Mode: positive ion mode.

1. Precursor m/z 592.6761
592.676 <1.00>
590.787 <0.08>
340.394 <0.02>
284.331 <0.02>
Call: Fragment formulas: 340.394 C23H50N+, 284.331 C19H42N+. Best ion formula, uncertain: C41H86N+. Retention 11.1 min.

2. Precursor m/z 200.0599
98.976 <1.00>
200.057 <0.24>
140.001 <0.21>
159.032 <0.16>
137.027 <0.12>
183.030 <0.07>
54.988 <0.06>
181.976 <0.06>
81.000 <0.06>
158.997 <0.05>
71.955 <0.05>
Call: Reads as calcium adduct ion (CaC7H14NO3+). Retention 11.5 min.

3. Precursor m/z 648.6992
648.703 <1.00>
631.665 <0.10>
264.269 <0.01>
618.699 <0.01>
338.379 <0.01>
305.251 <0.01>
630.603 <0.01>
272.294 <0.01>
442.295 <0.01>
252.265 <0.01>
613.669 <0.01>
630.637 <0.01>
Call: Best ion formula, uncertain: C44H90NO+. This scan alone may not settle the call. Retention 11.3 min.

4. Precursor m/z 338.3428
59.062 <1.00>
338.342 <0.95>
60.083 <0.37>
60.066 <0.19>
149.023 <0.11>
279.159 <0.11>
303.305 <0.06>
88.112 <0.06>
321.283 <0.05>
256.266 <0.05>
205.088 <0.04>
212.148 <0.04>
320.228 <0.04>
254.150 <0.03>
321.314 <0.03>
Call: Best ion formula, uncertain: C22H44NO+. The call may need more than this one scan. Retention 11.5 min.

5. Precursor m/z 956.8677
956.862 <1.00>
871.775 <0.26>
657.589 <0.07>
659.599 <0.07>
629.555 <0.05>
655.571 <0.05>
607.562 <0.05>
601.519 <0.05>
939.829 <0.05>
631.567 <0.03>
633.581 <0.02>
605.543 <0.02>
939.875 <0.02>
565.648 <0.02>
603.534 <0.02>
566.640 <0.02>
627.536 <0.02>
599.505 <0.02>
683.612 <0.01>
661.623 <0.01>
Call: Composition C61H114NO6+; not identified further. Class: Glycerolipids. This scan alone may not settle the call. Retention 10.9 min.

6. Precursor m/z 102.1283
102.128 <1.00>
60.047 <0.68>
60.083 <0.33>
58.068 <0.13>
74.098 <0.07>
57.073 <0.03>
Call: Mass differences fit C2H4 to 74.098. Best ion formula, uncertain: C6H16N+. Retention 11.4 min.

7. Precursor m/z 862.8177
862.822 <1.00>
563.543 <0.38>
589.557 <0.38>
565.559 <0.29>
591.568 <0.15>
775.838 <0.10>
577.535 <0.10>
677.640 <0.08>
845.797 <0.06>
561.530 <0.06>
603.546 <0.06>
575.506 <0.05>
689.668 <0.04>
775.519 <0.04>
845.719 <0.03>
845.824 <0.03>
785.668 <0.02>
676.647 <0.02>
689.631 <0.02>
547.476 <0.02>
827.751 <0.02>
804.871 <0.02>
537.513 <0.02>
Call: Best ion formula, uncertain: C55H108NO5+. Retention 11.0 min.

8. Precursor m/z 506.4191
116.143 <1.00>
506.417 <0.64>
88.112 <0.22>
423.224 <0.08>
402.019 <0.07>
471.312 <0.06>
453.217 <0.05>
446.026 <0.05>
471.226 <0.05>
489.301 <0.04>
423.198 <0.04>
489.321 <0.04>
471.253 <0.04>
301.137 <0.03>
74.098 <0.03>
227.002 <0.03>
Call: Low-mass fragments fit 116.143 C7H18N+, 88.112 C5H14N+. Formula candidates: C31H56NO4+ 0.13. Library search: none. Retention 12.3 min.

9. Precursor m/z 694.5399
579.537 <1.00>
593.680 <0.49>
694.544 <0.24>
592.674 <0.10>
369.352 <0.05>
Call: Reads as inorganic or metal-containing ion. Retention 11.1 min.

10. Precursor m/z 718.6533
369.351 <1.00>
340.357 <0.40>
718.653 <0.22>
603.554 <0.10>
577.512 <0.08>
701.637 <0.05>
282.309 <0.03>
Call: Composition C49H84NO2+; not identified further. Class: Steroids and steroid derivatives. This scan alone may not settle the call. Retention 10.9 min.

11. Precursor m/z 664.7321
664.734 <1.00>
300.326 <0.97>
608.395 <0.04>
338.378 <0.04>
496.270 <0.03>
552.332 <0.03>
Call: Formula candidates: C45H94NO+ 0.77. Assuming C45H94NO+: fragment formulas: 338.378 C23H48N+, 300.326 C19H42NO+. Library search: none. Retention 11.8 min.

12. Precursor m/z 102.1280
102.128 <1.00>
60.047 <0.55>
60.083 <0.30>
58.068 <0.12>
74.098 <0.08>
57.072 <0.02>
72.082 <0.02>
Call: Best ion formula, uncertain: C6H16N+. Possibly formed in the source. Retention 11.0 min.

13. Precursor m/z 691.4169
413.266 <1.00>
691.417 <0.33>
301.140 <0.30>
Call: Composition C40H60NaO8+; not identified further. This scan alone may not settle the call. Retention 11.4 min.

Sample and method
Species: Mus musculus
Treatment: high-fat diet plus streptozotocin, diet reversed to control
Time: 24 weeks of age
Strain: C57BL/6
Material: dorsal root ganglia
Data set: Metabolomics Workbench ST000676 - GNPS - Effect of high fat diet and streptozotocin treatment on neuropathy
